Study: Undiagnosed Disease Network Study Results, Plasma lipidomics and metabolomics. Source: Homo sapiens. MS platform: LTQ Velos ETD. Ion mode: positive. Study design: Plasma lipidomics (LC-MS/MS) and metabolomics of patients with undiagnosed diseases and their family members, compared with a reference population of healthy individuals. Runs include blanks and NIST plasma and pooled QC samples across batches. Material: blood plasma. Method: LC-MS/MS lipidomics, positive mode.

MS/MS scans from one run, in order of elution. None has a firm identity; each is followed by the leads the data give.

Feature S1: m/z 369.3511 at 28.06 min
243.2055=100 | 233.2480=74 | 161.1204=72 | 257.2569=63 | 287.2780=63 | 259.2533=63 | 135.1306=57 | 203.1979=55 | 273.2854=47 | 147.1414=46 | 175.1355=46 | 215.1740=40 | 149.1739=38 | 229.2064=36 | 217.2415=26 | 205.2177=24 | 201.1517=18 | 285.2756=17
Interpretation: Tentative composition C27H45+. This scan alone may not settle the call. Much of the strong signal is not assigned to this ion.

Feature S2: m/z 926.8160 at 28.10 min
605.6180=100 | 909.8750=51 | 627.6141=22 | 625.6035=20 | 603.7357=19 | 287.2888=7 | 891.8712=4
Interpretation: Composition C59H108NO6+; not identified further. This scan alone may not settle the call.

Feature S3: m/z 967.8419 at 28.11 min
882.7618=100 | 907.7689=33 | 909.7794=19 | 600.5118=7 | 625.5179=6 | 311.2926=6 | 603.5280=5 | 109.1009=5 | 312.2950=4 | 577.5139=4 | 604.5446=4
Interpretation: Tentative composition C61H111N2O6+. Another ion of the same compound would help confirm this.

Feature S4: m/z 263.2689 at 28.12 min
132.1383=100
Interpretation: Tentative composition C14H35N2O2+.
Peak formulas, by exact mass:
  132.1383 C7H18NO+

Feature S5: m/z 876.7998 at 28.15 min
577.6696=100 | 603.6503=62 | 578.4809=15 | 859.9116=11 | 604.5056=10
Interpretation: Tentative composition C55H106NO6+.

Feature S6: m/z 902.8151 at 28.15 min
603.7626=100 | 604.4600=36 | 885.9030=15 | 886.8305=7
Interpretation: Composition C57H108NO6+; not identified further.

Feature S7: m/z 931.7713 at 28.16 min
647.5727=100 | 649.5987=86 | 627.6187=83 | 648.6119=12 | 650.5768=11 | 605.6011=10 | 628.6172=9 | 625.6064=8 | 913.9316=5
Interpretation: Composition C59H104NaO6+; not identified further. This scan alone may not settle the call.

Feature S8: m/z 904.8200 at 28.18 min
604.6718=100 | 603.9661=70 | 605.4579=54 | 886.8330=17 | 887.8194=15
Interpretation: Tentative composition C57H108NO6+. What was isolated is the M+2 isotope of that ion.

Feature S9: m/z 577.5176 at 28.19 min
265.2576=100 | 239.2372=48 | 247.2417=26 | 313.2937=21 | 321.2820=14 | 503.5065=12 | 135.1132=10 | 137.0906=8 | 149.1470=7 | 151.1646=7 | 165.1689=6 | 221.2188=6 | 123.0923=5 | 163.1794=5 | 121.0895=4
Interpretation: Fragments with one fitting formula: 135.1132 C5H15N2O2+, 123.0923 C7H11N2+.

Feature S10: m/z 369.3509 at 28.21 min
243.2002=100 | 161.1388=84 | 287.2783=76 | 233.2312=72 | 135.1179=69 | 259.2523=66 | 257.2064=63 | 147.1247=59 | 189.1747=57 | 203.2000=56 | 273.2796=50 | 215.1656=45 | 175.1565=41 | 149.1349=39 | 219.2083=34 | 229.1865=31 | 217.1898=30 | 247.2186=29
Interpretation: Tentative composition C27H45+. This scan alone may not settle the call. Much of the strong signal is not assigned to this ion.

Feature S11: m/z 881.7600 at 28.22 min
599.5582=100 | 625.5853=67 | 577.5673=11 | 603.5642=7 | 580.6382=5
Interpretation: Composition C55H102NaO6+; not identified further. This scan alone may not settle the call.

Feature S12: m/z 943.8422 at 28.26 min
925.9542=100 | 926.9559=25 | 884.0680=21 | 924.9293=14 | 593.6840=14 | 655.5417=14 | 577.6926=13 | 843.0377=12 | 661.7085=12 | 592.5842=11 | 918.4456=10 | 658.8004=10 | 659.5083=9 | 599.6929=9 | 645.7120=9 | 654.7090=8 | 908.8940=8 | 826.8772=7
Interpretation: Tentative composition C59H111N2O6+. Another ion of the same compound would help confirm this.

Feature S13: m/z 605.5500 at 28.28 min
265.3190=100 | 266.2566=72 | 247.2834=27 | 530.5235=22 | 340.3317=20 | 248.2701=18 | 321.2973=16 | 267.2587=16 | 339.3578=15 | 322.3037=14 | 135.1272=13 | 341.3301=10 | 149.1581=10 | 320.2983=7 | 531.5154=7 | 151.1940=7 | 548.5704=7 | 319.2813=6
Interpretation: Tentative composition C39H73O4+.

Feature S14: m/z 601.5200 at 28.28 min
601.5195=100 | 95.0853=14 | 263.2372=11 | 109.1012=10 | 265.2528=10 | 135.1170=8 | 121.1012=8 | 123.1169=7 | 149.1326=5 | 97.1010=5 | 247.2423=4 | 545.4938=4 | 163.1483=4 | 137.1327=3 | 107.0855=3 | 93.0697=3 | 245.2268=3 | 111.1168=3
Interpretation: C39H69O4+; most likely C39H70O5 as [M+H-H2O]+. No structure assigned.
Peak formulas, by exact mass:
  93.0697 C7H9+
  95.0853 C7H11+
  97.1010 C7H13+
  107.0855 C8H11+
  109.1012 C8H13+
  111.1168 C8H15+
  121.1012 C9H13+
  123.1169 C9H15+
  135.1170 C10H15+
  137.1327 C10H17+
  149.1326 C11H17+
  163.1483 C12H19+
  245.2268 C18H29+
  247.2423 C18H31+
  263.2372 C18H31O+
  265.2528 C18H33O+
  545.4938 C36H65O3+ (C3H4O lost)
  601.5195 C39H69O4+ precursor

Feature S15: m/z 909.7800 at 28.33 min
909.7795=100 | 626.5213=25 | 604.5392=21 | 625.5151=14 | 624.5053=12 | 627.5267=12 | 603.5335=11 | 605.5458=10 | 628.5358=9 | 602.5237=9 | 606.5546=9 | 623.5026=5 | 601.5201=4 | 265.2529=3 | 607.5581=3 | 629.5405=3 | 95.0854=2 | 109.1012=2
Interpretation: Tentative composition C57H104NaO6+. What was isolated is the M+2 isotope of that ion.
